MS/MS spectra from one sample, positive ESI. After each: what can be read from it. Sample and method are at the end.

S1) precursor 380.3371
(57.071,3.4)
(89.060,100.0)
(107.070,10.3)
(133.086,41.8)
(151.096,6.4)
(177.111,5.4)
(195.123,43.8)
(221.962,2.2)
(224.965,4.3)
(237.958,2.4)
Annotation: Tentatively 3,6,9,12-Tetraoxatetracosan-1-ol, CCCCCCCCCCCCOCCOCCOCCOCCO or a related isomer (C20H42O5, [M+NH4]+). Likely class: Organooxygen compounds. (p = 0.69). It comes off at 5.9 min.
Fragment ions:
- 107.070: C4H11O3+
- 151.096: C6H15O4+
- 195.123: C8H19O5+
Possible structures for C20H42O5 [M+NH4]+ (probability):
- 3,6,9,12-Tetraoxatetracosan-1-ol, CCCCCCCCCCCCOCCOCCOCCOCCO (0.69)
- 2-[2-[2-(2-dodecan-2-yloxyethoxy)ethoxy]ethoxy]ethanol, CCCCCCCCCCC(C)OCCOCCOCCOCCO (0.09)
- 2-[2-[2-(2-dodecan-3-yloxyethoxy)ethoxy]ethoxy]ethanol, CCCCCCCCCC(CC)OCCOCCOCCOCCO (0.06)
- not listed (0.16)

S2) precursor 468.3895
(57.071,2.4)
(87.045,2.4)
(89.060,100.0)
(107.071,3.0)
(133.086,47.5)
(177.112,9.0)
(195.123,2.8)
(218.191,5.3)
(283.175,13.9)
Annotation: C24H54NO7+; most likely C24H50O7 as [M+NH4]+. No structure assigned. Likely class: Organooxygen compounds. (p = 0.83). It comes off at 5.9 min.
Fragment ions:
- 218.191: C15H24N+
- 283.175: C12H27O7+
Possible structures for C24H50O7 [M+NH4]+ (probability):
- Hexaethylene glycol monododecyl ether, CCCCCCCCCCCCOCCOCCOCCOCCOCCOCCO (0.38)
- CCCCCCCCCCC(C)OCCOCCOCCOCCOCCOCCO (in silico) (0.05)
- not listed (0.57)

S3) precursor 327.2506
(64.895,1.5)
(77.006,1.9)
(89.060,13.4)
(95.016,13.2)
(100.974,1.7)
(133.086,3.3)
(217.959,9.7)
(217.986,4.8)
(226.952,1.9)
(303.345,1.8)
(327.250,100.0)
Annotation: Composition C17H36NaO4+; not identified further. This ion alone may not settle the call. It comes off at 5.9 min.

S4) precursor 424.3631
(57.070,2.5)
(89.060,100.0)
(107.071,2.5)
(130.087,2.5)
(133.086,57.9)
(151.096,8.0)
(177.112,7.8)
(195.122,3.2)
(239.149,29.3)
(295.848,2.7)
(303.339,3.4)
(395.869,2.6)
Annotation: Likely Laureth-5, CCCCCCCCCCCCOCCOCCOCCOCCOCCO or a close isomer (C22H46O6, [M+NH4]+). Likely class: Organooxygen compounds. (p = 0.77). It comes off at 5.9 min.
Fragment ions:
- 151.096: C6H15O4+
- 239.149: C10H23O6+
Possible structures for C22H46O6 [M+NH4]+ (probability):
- Laureth-5, CCCCCCCCCCCCOCCOCCOCCOCCOCCO (0.48)
- CCCCCCCCCCC(C)OCCOCCOCCOCCOCCO (0.17)
- CCCCCCCCCC(CC)OCCOCCOCCOCCOCCO (0.09)
- CCCCCCCC(CCCC)OCCOCCOCCOCCOCCO (0.04)
- not listed (0.22)

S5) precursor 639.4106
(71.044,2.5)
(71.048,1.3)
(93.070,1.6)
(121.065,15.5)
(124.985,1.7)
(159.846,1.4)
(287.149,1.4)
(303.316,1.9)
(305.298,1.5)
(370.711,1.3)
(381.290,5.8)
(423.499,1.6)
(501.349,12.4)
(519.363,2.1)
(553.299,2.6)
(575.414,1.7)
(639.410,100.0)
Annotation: Low-mass fragments fit 121.065 C8H9O+, 93.070 C7H9+. It comes off at 5.8 min.

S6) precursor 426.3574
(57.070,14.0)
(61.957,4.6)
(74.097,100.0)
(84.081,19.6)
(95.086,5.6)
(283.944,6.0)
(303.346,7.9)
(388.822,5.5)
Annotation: Ion formula probably C25H48NO4+. (p = 0.89). It comes off at 5.9 min.
Fragment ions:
- 57.070: C4H9+
- 74.097: C4H12N+
- 84.081: C5H10N+
- 95.086: C7H11+

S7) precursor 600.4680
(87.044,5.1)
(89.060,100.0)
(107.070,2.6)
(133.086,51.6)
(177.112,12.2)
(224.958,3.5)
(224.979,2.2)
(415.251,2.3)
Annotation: Likely Polidocanol, CCCCCCCCCCCCOCCOCCOCCOCCOCCOCCOCCOCCOCCO or a close isomer (C30H62O10, [M+NH4]+). Likely class: Organooxygen compounds. (p = 0.88). It comes off at 5.9 min.
Fragment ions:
- 87.044: C4H7O2+
- 89.060: C4H9O2+
- 133.086: C6H13O3+
- 177.112: C8H17O4+
Possible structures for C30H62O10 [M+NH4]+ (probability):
- Polidocanol, CCCCCCCCCCCCOCCOCCOCCOCCOCCOCCOCCOCCOCCO (0.88)
- not listed (0.12)

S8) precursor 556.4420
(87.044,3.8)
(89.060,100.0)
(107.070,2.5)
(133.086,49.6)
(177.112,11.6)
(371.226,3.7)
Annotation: Likely Octaethylene glycol monododecyl ether, CCCCCCCCCCCCOCCOCCOCCOCCOCCOCCOCCOCCO or a close isomer (C28H58O9, [M+NH4]+). Likely class: Organooxygen compounds. (p = 0.73). It comes off at 5.9 min.
Fragment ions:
- 89.060: C4H9O2+
- 133.086: C6H13O3+
- 177.112: C8H17O4+
Possible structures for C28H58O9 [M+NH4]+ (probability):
- Octaethylene glycol monododecyl ether, CCCCCCCCCCCCOCCOCCOCCOCCOCCOCCOCCOCCO (0.73)
- not listed (0.27)

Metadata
Species: Escherichia coli
MS platform: Q Exactive HF
Preparation in this study: Bacterial cultures with pooled xenobiotics sampled at several time points; LC-MS/MS on a Q Exactive HF.
Run details: time: time point 8; treatment: control (no xenobiotics); method: Q Exactive HF
Project: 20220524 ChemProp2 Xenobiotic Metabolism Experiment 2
